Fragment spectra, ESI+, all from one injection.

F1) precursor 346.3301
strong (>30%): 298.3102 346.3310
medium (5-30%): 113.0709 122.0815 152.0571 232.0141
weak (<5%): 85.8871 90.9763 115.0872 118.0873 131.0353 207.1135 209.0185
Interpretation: By mass alone: 122.0815 C4H12NO3+, 113.0709 C5H9N2O+. No formula scored well. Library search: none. It comes off at 392 s.

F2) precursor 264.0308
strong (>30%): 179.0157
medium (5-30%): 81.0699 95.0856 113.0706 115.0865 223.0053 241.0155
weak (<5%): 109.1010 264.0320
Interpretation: Tentative formulas, best first: C12H10NO4S+, score 0.14. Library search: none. It comes off at 405 s.

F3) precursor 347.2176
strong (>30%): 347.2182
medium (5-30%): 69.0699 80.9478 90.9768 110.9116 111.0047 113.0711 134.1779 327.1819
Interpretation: The ion is C19H32NaO4+. Another ion of the same compound would help confirm this. It comes off at 411 s.

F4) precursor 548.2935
strong (>30%): 313.2730 [C19H37O3+] 433.2321 [C19H39NaO7P+]
medium (5-30%): 120.9663 138.0527 [C5H9NNaO2+] 195.0028 [C3H9NaO6P+] 236.0295 [C5H12NNaO6P+] 415.2235 [C21H36O6P+]
weak (<5%): 176.9918 190.0238 218.0179 229.8942 324.6635 353.2670 365.8615
Interpretation: Ion C24H48NNaO9P+, likely [M+Na]+ of C24H48NO9P; structure open. (p = 0.97). It comes off at 439 s.
Ranked candidates for C24H48NO9P [M+Na]+: CCCCCCCCCCCCCCCC(=O)OCC(O)COP(=O)(O)OCCNC(C)C(=O)O (in silico) 10%; CCCCCCCCCCCCCCCC(=O)OCC(O)COP(=O)(O)OCC(NCC)C(=O)O (in silico) 3%; something else 87%

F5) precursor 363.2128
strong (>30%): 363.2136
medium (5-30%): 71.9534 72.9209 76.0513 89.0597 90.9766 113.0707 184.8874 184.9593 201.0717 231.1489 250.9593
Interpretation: Ion formula probably C19H32NaO5+. Another ion of the same compound would help confirm this. It comes off at 456 s.

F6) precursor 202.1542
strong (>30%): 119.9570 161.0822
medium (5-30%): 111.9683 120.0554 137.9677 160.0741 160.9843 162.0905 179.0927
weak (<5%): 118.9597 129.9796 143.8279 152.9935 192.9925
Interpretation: No formula scored well. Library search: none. It comes off at 495 s.

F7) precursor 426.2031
strong (>30%): 385.1779 [C20H30ClO5+]
weak (<5%): 53.9509 84.9845 90.9769 119.9341
Interpretation: Ion formula probably C22H33ClNO5+. (p = 0.51). It comes off at 607 s.

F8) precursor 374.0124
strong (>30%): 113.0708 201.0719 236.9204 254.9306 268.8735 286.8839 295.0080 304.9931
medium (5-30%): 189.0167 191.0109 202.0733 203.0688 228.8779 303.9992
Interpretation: By mass alone: 113.0708 C5H9N2O+. No formula scored well. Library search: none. It comes off at 724 s.

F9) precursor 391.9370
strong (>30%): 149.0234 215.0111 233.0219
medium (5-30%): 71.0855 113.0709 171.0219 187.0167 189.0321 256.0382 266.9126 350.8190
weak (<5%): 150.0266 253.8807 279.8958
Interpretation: By mass alone: 113.0709 C5H9N2O+, 71.0855 C5H11+. No formula scored well. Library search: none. It comes off at 769 s.

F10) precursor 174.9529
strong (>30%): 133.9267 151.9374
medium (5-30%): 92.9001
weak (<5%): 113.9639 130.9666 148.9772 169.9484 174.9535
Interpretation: Likely inorganic or metal-containing ion. (p = 0.80). It comes off at 821 s.

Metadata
Organism: Equus quagga boehmi
Instrument: Q Exactive
Study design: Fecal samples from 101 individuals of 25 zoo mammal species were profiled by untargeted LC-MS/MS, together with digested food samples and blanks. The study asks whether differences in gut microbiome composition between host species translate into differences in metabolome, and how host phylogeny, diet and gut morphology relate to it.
Sample: method: LC-MS/MS, Q Exactive, DDA; extract: 50% methanol; material: feces
Title: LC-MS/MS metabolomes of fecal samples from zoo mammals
Keywords: Feces
Repository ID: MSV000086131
